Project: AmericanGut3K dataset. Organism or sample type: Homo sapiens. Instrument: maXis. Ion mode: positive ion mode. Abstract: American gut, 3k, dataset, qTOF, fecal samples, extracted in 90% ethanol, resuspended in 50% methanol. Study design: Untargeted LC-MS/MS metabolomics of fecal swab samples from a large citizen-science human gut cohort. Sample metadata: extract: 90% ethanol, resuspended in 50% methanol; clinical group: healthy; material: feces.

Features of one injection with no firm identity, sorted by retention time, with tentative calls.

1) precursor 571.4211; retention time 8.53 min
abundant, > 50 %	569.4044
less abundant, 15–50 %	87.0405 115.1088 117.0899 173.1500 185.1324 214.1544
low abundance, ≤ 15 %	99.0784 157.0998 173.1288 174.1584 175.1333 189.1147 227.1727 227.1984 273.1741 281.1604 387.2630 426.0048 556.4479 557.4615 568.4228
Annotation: By mass alone: 174.1584 C8H20N3O+, 157.0998 C12H13+.

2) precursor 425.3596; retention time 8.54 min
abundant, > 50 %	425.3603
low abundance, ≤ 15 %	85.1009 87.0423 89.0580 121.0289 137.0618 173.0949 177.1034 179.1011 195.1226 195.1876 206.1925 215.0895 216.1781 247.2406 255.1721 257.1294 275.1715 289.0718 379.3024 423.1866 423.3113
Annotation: Best ion formula, uncertain: C26H49O4+.

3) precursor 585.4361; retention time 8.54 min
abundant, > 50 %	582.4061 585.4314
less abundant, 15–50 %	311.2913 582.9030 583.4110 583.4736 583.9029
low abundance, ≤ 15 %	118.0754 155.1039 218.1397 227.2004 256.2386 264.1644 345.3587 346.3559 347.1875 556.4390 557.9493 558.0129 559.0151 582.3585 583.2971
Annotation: Best ion formula, uncertain: C33H61O8+. This scan alone may not settle the call. Much of the strong signal is not assigned to this ion.

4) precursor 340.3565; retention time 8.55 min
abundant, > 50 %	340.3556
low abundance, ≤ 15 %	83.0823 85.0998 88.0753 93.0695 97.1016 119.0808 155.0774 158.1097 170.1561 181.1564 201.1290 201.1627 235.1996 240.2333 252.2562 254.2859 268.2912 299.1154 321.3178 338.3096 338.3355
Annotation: Best ion formula, uncertain: C22H46NO+.

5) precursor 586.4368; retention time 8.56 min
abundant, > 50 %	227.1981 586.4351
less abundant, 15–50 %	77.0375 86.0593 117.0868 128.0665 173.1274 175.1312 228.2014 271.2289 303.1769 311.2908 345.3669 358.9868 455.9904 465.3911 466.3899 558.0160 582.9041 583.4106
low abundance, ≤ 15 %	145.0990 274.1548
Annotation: Best ion formula, uncertain: C33H61O8+. The selected precursor is its M+1 isotope peak.

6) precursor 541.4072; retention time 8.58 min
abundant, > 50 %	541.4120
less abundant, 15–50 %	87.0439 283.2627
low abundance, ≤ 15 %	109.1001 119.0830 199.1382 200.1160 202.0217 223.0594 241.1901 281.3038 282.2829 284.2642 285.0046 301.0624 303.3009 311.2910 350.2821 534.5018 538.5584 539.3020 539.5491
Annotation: By mass alone: 109.1001 C8H13+, 87.0439 C4H7O2+.

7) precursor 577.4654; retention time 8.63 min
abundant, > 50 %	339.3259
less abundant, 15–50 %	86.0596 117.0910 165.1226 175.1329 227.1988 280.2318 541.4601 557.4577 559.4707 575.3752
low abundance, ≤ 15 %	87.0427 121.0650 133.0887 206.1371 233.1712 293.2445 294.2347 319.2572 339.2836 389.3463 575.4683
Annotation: Best ion formula, uncertain: C32H65O8+. This scan alone may not settle the call.

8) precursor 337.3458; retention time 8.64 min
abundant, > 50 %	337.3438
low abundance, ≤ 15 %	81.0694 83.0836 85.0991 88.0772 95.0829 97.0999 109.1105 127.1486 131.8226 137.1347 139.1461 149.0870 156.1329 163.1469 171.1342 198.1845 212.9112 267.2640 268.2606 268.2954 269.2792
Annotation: Best ion formula, uncertain: C23H45O+.
